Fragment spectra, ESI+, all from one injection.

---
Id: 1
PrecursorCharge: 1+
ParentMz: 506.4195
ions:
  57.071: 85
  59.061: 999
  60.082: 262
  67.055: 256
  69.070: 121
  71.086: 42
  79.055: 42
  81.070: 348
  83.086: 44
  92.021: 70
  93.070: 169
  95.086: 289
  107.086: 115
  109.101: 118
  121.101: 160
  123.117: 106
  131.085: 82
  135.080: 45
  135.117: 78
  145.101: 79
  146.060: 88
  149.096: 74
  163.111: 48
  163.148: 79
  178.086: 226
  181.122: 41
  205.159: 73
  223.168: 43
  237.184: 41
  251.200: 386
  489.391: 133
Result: Low-mass fragments fit 121.101 C9H13+, 95.086 C7H11+, 93.070 C7H9+, 81.070 C6H9+, 67.055 C5H7+. tR 535 s.

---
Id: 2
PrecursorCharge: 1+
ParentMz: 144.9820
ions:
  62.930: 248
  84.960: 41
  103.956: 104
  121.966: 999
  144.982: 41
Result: Reads as inorganic or metal-containing ion. tR 536 s.

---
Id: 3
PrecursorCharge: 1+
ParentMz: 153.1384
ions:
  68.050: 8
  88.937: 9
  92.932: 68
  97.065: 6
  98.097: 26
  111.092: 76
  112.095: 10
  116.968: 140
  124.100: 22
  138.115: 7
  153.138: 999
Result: Losses from the precursor: C3H6 to 111.092. Main product ions: 111.092 C6H11N2+, 98.097 C6H12N+, 68.050 C4H6N+. The ion is C9H17N2+. tR 534 s.

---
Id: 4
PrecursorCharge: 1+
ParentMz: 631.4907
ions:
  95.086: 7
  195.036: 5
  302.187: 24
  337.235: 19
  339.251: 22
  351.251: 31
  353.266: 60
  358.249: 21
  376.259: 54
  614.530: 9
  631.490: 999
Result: Tentative composition C37H68NaO6+. This ion alone may not settle the call. tR 536 s.

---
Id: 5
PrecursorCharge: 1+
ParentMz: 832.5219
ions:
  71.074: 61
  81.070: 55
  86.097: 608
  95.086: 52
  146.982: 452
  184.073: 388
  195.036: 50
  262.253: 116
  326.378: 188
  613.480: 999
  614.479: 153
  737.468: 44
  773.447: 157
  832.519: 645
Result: Low-mass fragments fit 95.086 C7H11+, 86.097 C5H12N+, 81.070 C6H9+. tR 534 s.

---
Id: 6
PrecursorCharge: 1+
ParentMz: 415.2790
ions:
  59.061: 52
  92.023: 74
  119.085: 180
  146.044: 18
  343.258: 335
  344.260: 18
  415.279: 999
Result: Low-mass fragments fit 119.085 C9H11+, 59.061 C2H7N2+. tR 534 s.

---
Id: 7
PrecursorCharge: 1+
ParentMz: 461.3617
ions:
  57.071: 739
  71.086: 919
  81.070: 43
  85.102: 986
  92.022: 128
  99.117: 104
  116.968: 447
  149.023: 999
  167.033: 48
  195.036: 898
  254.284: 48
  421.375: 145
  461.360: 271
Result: Peaks explained: 149.023 C8H5O3+, 85.102 C6H13+, 71.086 C5H11+, 57.071 C4H9+. [M+H]+ of C29H48O4; a weak lead is CC(C)CCCCCCCCOC(=O)c1ccccc1C(=O)OCCCCCCCC(C)C or something close to it. tR 535 s.
Possible structures for C29H48O4 [M+H]+ (probability): CC(C)CCCCCCCCOC(=O)c1ccccc1C(=O)OCCCCCCCC(C)C (0.15); 1-O-decyl 2-O-undecyl benzene-1,2-dicarboxylate, CCCCCCCCCCCOC(=O)c1ccccc1C(=O)OCCCCCCCCCC (0.08); CC(C)CCCCCCCCCCOC(=O)c1ccccc1C(=O)OCCCCCC(C)C (0.05); 1-O-decyl 2-O-(9-methyldecyl) benzene-1,2-dicarboxylate, CCCCCCCCCCOC(=O)c1ccccc1C(=O)OCCCCCCCCC(C)C (0.04); 2-O-(8-methylnonyl) 1-O-undecyl benzene-1,2-dicarboxylate, CCCCCCCCCCCOC(=O)c1ccccc1C(=O)OCCCCCCCC(C)C (0.03); none of these (0.65)

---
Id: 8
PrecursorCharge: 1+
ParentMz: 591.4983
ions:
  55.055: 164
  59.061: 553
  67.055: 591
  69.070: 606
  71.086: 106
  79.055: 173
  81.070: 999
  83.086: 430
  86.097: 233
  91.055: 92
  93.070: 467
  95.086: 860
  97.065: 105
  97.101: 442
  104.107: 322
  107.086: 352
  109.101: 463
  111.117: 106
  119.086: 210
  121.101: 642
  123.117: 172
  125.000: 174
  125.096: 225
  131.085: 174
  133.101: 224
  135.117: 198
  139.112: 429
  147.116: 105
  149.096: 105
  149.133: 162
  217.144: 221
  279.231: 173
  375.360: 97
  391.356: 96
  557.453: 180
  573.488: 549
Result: Low-mass fragments fit 121.101 C9H13+, 95.086 C7H11+, 81.070 C6H9+, 69.070 C5H9+, 67.055 C5H7+. tR 536 s.

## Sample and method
Species: Homo sapiens
MS platform: Q-Exactive MS
Study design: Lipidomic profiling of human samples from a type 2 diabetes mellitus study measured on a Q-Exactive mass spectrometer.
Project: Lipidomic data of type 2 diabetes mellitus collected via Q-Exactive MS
